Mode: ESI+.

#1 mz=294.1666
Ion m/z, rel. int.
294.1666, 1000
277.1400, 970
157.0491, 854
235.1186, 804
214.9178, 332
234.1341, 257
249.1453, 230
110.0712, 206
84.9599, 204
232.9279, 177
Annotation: Likely formula C12H19N7O2 ([M+H]+, ion C12H20N7O2+). A better scan would help confirm this. Retention time: 1.1 min.
Fragment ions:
  110.0712: C5H8N3+
  234.1341: C11H16N5O+ (CH4N2O lost)
  235.1186: C11H15N4O2+ (CH5N3 lost)
  249.1453: C11H17N6O+ (CH3NO lost)
  277.1400: C12H17N6O2+ (NH3 lost)
  294.1666: C12H20N7O2+ (precursor)
Candidates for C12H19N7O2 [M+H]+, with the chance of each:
  N=C(N)NCCCC1NC(=O)C(Cc2cnc[nH]2)NC1=O (in silico): 15%
  none of these: 85%

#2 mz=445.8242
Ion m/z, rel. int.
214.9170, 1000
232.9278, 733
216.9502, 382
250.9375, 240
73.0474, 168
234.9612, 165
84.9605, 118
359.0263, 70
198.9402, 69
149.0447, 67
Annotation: Reads as inorganic or metal-containing ion. Retention time: 1.2 min.

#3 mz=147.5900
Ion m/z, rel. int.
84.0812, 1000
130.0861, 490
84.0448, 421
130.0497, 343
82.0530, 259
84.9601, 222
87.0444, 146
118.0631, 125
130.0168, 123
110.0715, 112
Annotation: No confident formula. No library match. Retention time: 1.4 min.

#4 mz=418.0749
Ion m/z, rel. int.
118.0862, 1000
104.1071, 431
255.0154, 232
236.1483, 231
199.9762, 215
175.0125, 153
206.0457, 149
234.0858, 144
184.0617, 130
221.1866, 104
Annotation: Low-mass fragments fit 118.0862 C5H12NO2+, 104.1071 C5H14NO+. Commonly read as 104.1071 (choline), though other structures fit. No confident formula. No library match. Retention time: 1.6 min.

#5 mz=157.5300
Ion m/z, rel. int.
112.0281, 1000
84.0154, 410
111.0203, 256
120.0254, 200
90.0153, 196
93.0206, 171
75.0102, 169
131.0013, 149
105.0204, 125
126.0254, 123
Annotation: No confident formula. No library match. Retention time: 1.6 min.

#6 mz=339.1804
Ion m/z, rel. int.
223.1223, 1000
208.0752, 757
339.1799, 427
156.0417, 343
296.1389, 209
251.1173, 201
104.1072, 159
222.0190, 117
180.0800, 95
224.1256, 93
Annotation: Likely formula C19H22N4O2 ([M+H]+, ion C19H23N4O2+). Retention time: 1.7 min.
Fragment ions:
  104.1072: C5H14NO+
  180.0800: C13H10N+
  208.0752: C14H10NO+
  223.1223: C15H15N2+
  251.1173: C16H15N2O+ (C3H8N2O lost)
  296.1389: C17H18N3O2+ (C2H5N lost)
  339.1799: C19H23N4O2+ (precursor)
Candidates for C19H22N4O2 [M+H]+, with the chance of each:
  CN1CC(C(=O)NC2NCCO2)C=C2c3cccc4[nH]cc(c34)CC21: 24%
  CN(CC(N)=O)C(=O)C1C=C2c3cccc4[nH]cc(c34)CC2N(C)C1 (in silico): 5%
  CC(NC(=O)C1C=C2c3cccc4[nH]cc(c34)CC2N(C)C1)C(N)=O (in silico): 4%
  none of these: 67%

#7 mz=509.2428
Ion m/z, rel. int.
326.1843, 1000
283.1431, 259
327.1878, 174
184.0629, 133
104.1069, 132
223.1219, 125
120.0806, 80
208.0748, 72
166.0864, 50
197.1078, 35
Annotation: Low-mass fragments fit 120.0806 C8H10N+, 104.1069 C5H14NO+. No confident formula. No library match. Retention time: 1.7 min.

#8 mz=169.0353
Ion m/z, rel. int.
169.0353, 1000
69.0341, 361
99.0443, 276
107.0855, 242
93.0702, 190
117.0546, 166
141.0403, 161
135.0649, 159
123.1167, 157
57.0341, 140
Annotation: Likely formula C5H4N4O3 ([M+H]+, ion C5H5N4O3+). Retention time: 1.7 min.

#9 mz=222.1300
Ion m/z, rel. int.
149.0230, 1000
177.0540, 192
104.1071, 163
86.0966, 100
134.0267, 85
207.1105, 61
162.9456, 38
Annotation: Low-mass fragments fit 86.0966 C5H12N+. No confident formula. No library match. Retention time: 1.7 min.

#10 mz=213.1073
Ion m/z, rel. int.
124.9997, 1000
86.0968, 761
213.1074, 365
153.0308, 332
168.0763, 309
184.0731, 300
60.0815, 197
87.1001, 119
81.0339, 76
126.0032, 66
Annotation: [M]+ of C7H19NO4P, probably 2-[ethoxy(hydroxy)phosphoryl]oxyethyl-trimethylazanium, CCOP(=O)(O)OCC[N+](C)(C)C. The selected precursor is its M+1 isotope peak. Retention time: 1.7 min.

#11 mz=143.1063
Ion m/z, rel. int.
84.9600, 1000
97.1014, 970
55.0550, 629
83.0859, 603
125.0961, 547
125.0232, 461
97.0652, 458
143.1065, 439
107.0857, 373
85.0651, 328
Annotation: Likely formula C8H14O2 ([M+H]+, ion C8H15O2+). Retention time: 1.9 min.
Fragment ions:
  55.0550: C4H7+ (C4H8O2 lost)
  83.0859: C6H11+ (C2H4O2 lost)
  85.0651: C5H9O+ (C3H6O lost)
  97.0652: C6H9O+ (C2H6O lost)
  97.1014: C7H13+ (CH2O2 lost)
  107.0857: C8H11+ (2 H2O lost)
  125.0961: C8H13O+ (H2O lost)
  143.1065: C8H15O2+ (precursor)

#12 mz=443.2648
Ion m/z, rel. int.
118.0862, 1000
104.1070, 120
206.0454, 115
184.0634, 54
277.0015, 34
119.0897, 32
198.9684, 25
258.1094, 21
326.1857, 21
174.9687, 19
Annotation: Low-mass fragments fit 118.0862 C5H12NO2+, 104.1070 C5H14NO+. No confident formula. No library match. Retention time: 1.9 min.

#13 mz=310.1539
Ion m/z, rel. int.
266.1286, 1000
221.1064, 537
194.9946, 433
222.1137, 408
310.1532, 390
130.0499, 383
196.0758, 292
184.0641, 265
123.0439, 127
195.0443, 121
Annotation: Ion formula probably C18H20N3O2+. Retention time: 2.0 min.
Fragment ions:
  123.0439: C7H7O2+
  195.0443: C13H7O2+
  196.0758: C13H10NO+
  221.1064: C15H13N2+ (C3H7NO2 lost)
  266.1286: C16H16N3O+ (C2H4O lost)
  310.1532: C18H20N3O2+ (precursor)

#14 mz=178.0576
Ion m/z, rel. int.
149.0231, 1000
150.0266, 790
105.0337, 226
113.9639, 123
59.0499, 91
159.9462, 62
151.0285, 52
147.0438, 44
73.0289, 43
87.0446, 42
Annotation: [M+H-H2O]+ of C10H10O4; best candidate, uncertain: Monoethyl phthalate, CCOC(=O)c1ccccc1C(=O)O. The selected precursor is its M+1 isotope peak. Retention time: 2.2 min.

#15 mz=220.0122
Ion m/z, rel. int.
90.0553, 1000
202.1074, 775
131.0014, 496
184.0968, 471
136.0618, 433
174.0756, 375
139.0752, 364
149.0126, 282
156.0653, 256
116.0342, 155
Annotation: Low-mass fragments fit 116.0342 C4H6NO3+. No confident formula. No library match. Retention time: 2.2 min.

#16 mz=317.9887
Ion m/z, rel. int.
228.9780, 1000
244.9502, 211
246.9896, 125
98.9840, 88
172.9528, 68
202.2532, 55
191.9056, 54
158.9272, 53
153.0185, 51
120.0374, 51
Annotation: Reads as inorganic or metal-containing ion. Retention time: 2.3 min.

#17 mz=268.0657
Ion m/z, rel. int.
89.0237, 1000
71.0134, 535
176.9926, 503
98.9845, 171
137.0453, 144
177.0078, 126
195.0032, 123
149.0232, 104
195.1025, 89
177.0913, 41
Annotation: Ion formula probably C8H14NO9+. Retention time: 2.4 min.
Fragment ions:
  71.0134: C3H3O2+
  89.0237: C3H5O3+
  137.0453: C4H9O5+

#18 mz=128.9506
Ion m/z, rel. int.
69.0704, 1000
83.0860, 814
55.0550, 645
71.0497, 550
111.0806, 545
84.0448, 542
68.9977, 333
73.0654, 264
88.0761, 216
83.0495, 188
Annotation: No confident formula. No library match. Retention time: 2.4 min.

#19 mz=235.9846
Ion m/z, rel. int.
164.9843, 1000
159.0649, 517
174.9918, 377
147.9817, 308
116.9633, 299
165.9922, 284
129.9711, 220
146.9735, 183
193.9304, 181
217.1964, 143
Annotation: Probably not a sample metabolite as such: iron adduct ion, FeC5H10NO6+. Retention time: 2.4 min.

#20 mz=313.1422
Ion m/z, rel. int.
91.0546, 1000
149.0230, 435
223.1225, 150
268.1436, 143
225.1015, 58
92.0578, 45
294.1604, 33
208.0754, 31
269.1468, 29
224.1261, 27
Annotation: Low-mass fragments fit 91.0546 C7H7+. Commonly read as 91.0546 (benzyl or tropylium), though other structures fit. No confident formula. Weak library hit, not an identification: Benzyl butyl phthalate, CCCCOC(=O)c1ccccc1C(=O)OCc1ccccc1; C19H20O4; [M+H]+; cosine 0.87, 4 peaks. Retention time: 2.9 min.

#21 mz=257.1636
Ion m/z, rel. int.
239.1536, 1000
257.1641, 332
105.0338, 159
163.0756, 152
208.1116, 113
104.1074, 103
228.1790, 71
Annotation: [M+H]+ of C16H20N2O; best candidate, uncertain: Chanoclavine-I, CNC1Cc2c[nH]c3cccc(c23)C1C=C(C)CO. Retention time: 3.5 min.
Fragment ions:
  104.1074: C5H14NO+
  105.0338: C7H5O+
  208.1116: C15H14N+ (CH7NO lost)
  239.1536: C16H19N2+ (H2O lost)
  257.1641: C16H21N2O+ (precursor)
Candidates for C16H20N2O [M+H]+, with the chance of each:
  Chanoclavine-I, CNC1Cc2c[nH]c3cccc(c23)C1C=C(C)CO: 51%
  CN1CC(C)(O)CC2c3cccc4[nH]cc(c34)CC21: 22%
  Fumigaclavine B, CC1CN(C)C2Cc3c[nH]c4cccc(c34)C2C1O: 12%
  none of these: 15%

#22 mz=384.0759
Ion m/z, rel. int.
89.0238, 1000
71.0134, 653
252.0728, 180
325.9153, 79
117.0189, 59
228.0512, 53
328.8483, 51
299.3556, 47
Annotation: Low-mass fragments fit 117.0189 C4H5O4+, 89.0238 C3H5O3+, 71.0134 C3H3O2+. No confident formula. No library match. Retention time: 3.5 min.

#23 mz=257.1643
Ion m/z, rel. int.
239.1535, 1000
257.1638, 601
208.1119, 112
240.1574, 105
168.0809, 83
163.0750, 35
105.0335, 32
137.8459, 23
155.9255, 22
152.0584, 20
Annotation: [M+H]+ of C16H20N2O; best candidate, uncertain: Chanoclavine-I, CNC1Cc2c[nH]c3cccc(c23)C1C=C(C)CO. Class: Ergoline and derivatives. Retention time: 4.2 min.
Fragment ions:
  168.0809: C12H10N+ (C4H11NO lost)
  208.1119: C15H14N+ (CH7NO lost)
  239.1535: C16H19N2+ (H2O lost)
  257.1638: C16H21N2O+ (precursor)
Candidates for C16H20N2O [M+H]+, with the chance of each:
  Chanoclavine-I, CNC1Cc2c[nH]c3cccc(c23)C1C=C(C)CO: 52%
  CN1CC(C)(O)CC2c3cccc4[nH]cc(c34)CC21: 22%
  Fumigaclavine B, CC1CN(C)C2Cc3c[nH]c4cccc(c34)C2C1O: 12%
  none of these: 14%

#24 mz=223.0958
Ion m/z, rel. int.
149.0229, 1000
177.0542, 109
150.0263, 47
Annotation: Likely formula C12H14O4 ([M+H]+, ion C12H15O4+). Retention time: 4.5 min.
Fragment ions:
  149.0229: C8H5O3+ (C4H10O lost)
  177.0542: C10H9O3+ (C2H6O lost)
Candidates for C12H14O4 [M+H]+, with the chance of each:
  Diethyl phthalate, CCOC(=O)c1ccccc1C(=O)OCC: 48%
  Monobutyl phthalate, CCCCOC(=O)c1ccccc1C(=O)O: 13%
  none of these: 39%

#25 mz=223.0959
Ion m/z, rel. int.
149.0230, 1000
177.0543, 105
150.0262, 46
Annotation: Likely formula C12H14O4 ([M+H]+, ion C12H15O4+). Retention time: 5.0 min.
Fragment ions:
  149.0230: C8H5O3+ (C4H10O lost)
  177.0543: C10H9O3+ (C2H6O lost)
Candidates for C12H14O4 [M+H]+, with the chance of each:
  Diethyl phthalate, CCOC(=O)c1ccccc1C(=O)OCC: 48%
  Monobutyl phthalate, CCCCOC(=O)c1ccccc1C(=O)O: 13%
  none of these: 39%

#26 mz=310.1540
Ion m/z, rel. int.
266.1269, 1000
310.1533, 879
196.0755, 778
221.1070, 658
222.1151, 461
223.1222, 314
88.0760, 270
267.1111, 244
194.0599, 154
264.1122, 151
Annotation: Composition C18H20N3O2+; not identified further. Retention time: 5.3 min.
Fragment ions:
  88.0760: C4H10NO+
  194.0599: C13H8NO+
  196.0755: C13H10NO+
  221.1070: C15H13N2+ (C3H7NO2 lost)
  222.1151: C15H14N2+•
  223.1222: C15H15N2+ (C3H5NO2 lost)
  264.1122: C16H14N3O+ (C2H6O lost)
  310.1533: C18H20N3O2+ (precursor)

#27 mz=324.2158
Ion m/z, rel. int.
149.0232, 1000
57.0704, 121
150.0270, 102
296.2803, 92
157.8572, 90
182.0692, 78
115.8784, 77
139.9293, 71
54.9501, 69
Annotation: Likely formula C18H26O4 ([M+NH4]+, ion C18H30NO4+). Class: Benzene and substituted derivatives. A better scan would help confirm this. Retention time: 5.5 min.
Fragment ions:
  57.0704: C4H9+
  149.0232: C8H5O3+

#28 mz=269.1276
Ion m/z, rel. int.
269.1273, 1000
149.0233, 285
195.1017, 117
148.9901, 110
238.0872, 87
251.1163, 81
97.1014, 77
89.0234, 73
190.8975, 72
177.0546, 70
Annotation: Composition C16H17N2O2+; not identified further. A better scan would help confirm this. Retention time: 5.9 min.

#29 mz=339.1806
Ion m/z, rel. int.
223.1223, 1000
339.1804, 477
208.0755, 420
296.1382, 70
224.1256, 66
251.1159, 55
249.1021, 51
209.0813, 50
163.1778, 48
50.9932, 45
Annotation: Likely formula C19H22N4O2 ([M+H]+, ion C19H23N4O2+). Retention time: 6.3 min.
Fragment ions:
  208.0755: C14H10NO+
  223.1223: C15H15N2+
  249.1021: C16H13N2O+ (C3H10N2O lost)
  296.1382: C17H18N3O2+ (C2H5N lost)
  339.1804: C19H23N4O2+ (precursor)
Candidates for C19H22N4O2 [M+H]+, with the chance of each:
  CN1CC(C(=O)NC2NCCO2)C=C2c3cccc4[nH]cc(c34)CC21: 24%
  CN(CC(N)=O)C(=O)C1C=C2c3cccc4[nH]cc(c34)CC2N(C)C1 (in silico): 5%
  CC(NC(=O)C1C=C2c3cccc4[nH]cc(c34)CC2N(C)C1)C(N)=O (in silico): 4%
  none of these: 67%

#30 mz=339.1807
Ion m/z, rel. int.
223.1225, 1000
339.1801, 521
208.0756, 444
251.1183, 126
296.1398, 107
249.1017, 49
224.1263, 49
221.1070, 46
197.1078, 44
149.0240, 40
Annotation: Likely formula C19H22N4O2 ([M+H]+, ion C19H23N4O2+). Retention time: 6.8 min.
Fragment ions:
  197.1078: C13H13N2+
  208.0756: C14H10NO+
  221.1070: C15H13N2+
  223.1225: C15H15N2+
  249.1017: C16H13N2O+ (C3H10N2O lost)
  251.1183: C16H15N2O+ (C3H8N2O lost)
  296.1398: C17H18N3O2+ (C2H5N lost)
  339.1801: C19H23N4O2+ (precursor)
Candidates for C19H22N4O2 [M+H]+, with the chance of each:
  CN1CC(C(=O)NC2NCCO2)C=C2c3cccc4[nH]cc(c34)CC21: 24%
  CN(CC(N)=O)C(=O)C1C=C2c3cccc4[nH]cc(c34)CC2N(C)C1 (in silico): 5%
  CC(NC(=O)C1C=C2c3cccc4[nH]cc(c34)CC2N(C)C1)C(N)=O (in silico): 4%
  none of these: 67%

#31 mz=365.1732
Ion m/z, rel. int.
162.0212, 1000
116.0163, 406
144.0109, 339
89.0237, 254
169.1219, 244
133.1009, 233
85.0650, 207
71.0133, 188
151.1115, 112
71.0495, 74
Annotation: Ion formula probably C15H29N2O6S+. Retention time: 7.2 min.
Fragment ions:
  71.0133: C3H3O2+
  71.0495: C4H7O+
  85.0650: C5H9O+
  89.0237: C3H5O3+
  116.0163: C4H6NOS+
  133.1009: C10H13+
  144.0109: C5H6NO2S+
  151.1115: C10H15O+
  169.1219: C10H17O2+

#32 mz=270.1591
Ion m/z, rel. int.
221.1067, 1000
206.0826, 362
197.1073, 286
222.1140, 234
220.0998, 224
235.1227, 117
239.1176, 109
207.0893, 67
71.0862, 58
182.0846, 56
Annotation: Losses from the precursor: CH5N to 239.1176, H2O + NH3 to 235.1227. Low-mass fragments fit 71.0862 C5H11+. No confident formula. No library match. Retention time: 7.3 min.

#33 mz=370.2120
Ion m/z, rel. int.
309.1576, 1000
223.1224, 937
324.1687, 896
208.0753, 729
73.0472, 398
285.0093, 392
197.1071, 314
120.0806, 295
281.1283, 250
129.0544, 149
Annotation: Likely formula C21H27N3O3 ([M+H]+, ion C21H28N3O3+). Retention time: 7.3 min.
Fragment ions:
  120.0806: C8H10N+
  129.0544: C6H9O3+
  197.1071: C13H13N2+
  208.0753: C14H10NO+
  223.1224: C15H15N2+
  281.1283: C17H17N2O2+ (C4H11NO lost)
  324.1687: C19H22N3O2+ (C2H6O lost)

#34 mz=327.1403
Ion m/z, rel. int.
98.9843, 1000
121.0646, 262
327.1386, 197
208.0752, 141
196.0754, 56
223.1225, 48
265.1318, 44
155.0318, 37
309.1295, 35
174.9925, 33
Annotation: Ion formula probably C14H24NaO7+. This ion alone may not settle the call. Retention time: 7.4 min.
Fragment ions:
  121.0646: C8H9O+
  327.1386: C14H24NaO7+ (precursor)

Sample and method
Organisms in the study include: Bacteria, Fungi
Instrument: Q Exactive Plus
Preparation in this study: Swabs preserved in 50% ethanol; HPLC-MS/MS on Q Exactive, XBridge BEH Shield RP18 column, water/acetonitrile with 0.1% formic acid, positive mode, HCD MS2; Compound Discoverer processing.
This injection: setting: high humidity chamber (94% relative humidity); material: building material coupon swab
Title: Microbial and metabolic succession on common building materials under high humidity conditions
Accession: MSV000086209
